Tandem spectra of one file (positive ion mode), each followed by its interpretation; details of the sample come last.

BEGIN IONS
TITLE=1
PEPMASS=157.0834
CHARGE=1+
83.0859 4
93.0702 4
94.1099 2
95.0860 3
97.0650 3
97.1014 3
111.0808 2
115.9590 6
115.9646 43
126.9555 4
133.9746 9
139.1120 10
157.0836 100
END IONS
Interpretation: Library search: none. No formula scored well. tR 335 s.

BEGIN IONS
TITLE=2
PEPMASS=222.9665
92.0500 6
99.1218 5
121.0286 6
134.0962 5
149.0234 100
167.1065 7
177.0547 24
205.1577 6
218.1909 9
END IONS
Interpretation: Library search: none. No formula scored well. tR 333 s.

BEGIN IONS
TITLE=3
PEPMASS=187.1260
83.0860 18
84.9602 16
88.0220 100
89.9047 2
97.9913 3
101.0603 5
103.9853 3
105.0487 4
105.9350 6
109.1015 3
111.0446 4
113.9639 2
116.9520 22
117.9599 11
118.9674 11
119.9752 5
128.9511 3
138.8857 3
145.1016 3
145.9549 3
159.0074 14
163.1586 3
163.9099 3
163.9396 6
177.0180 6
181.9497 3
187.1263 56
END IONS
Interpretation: [M+H]+ of C9H18N2S; best candidate, uncertain: 3-cyclohexyl-1,1-dimethylthiourea, CN(C)C(=S)NC1CCCCC1. Estimated probability 0.66. tR 343 s.
Peak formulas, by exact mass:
  83.0860 C6H11+
  88.0220 C3H6NS+
  187.1263 precursor
Possible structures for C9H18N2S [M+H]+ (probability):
  0.66 3-cyclohexyl-1,1-dimethylthiourea, CN(C)C(=S)NC1CCCCC1
  0.34 something else

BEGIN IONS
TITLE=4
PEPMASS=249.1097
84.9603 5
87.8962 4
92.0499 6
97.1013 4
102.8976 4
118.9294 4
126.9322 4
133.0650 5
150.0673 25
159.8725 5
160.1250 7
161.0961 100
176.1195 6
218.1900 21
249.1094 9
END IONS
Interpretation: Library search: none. Candidate ion formulas, none certain: C12H16F3O2+ (score 0.08, explains 55%). Fragments with one fitting formula: 92.0499 C6H6N+. tR 334 s.

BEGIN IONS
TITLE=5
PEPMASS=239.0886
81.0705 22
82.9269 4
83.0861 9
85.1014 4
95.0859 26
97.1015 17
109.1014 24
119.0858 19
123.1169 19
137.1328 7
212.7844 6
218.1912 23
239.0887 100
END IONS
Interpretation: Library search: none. No formula scored well. Fragments with one fitting formula: 109.1014 C8H13+, 97.1015 C7H13+, 95.0859 C7H11+, 85.1014 C6H13+, 83.0861 C6H11+, 81.0705 C6H9+. tR 352 s.

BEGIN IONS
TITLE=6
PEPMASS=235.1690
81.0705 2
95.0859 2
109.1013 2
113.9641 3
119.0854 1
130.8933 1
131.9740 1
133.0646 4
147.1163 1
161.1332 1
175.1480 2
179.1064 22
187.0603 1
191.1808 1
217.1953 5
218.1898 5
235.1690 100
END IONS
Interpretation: [M+H]+ of C15H22O2; best candidate, uncertain: 3,5-Ditert-butyl-4-hydroxybenzaldehyde, CC(C)(C)c1cc(C=O)cc(C(C)(C)C)c1O. Estimated probability 0.66. tR 354 s.
Peak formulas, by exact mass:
  81.0705 C6H9+
  95.0859 C7H11+
  109.1013 C8H13+
  119.0854 C9H11+
  133.0646 C9H9O+
  147.1163 C11H15+
  161.1332 C12H17+
  175.1480 C13H19+
  179.1064 C11H15O2+
  191.1808 C14H23+
  235.1690 precursor
Possible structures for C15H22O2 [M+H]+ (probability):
  0.66 3,5-Ditert-butyl-4-hydroxybenzaldehyde, CC(C)(C)c1cc(C=O)cc(C(C)(C)C)c1O
  0.07 3,5-Di-tert-butylsalicylaldehyde, CC(C)(C)c1cc(C=O)c(O)c(C(C)(C)C)c1
  0.27 something else

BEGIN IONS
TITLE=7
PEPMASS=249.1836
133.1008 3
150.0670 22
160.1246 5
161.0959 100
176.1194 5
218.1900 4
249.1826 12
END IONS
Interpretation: Likely formula C16H24O2 ([M+H]+, ion C16H25O2+). Estimated probability 0.85. tR 346 s.
Peak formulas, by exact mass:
  150.0670 C9H10O2+•
  161.0959 C11H13O+
  249.1826 precursor

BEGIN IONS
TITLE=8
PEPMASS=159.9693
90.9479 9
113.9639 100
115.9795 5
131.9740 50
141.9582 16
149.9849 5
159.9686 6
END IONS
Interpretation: Reads as inorganic or metal-containing ion. Estimated probability 0.80. tR 332 s.

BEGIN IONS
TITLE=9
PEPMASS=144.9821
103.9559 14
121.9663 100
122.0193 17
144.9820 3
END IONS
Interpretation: Reads as inorganic or metal-containing ion. Estimated probability 0.80. tR 335 s.

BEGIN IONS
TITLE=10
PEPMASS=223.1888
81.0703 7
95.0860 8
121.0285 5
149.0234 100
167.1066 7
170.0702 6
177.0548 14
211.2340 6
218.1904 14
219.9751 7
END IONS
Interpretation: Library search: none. No formula scored well. tR 342 s.

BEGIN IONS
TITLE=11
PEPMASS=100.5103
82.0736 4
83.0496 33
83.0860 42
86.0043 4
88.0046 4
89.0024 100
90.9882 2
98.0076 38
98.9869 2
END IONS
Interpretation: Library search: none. No formula scored well. tR 344 s.

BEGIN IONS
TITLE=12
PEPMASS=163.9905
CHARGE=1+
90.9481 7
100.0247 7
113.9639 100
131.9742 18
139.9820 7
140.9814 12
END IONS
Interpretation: Reads as inorganic or metal-containing ion. Estimated probability 0.80. tR 352 s.

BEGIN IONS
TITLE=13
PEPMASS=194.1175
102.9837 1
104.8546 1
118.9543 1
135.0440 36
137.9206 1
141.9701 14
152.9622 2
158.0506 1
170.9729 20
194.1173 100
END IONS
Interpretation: Ion formula C11H16NO2+; adduct and structure open. This scan alone may not settle the call. Estimated probability 0.97. tR 350 s.
Peak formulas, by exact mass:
  135.0440 C8H7O2+
  194.1173 precursor

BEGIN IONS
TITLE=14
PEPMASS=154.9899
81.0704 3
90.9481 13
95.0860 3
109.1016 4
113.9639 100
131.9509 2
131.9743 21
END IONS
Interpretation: Reads as iron adduct ion (FeC4H7N2O+). Estimated probability 0.92. tR 335 s.

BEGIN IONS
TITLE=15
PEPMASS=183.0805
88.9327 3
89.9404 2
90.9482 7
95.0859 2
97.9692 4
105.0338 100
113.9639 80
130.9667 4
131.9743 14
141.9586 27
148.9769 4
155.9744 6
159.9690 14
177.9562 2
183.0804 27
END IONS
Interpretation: [M+H]+ of C13H10O, probably Benzophenone, O=C(c1ccccc1)c1ccccc1. Much of the strong signal is not assigned to this ion. tR 332 s.

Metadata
Sample origin: Streptomyces albus
Acquired on: Q Exactive
Preparation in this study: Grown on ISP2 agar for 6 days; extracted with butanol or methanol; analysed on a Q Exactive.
This injection: strain: ATCC 21838; time: 6 days; medium: ISP2 agar
Title: Streptomyces albus ATCC 21838
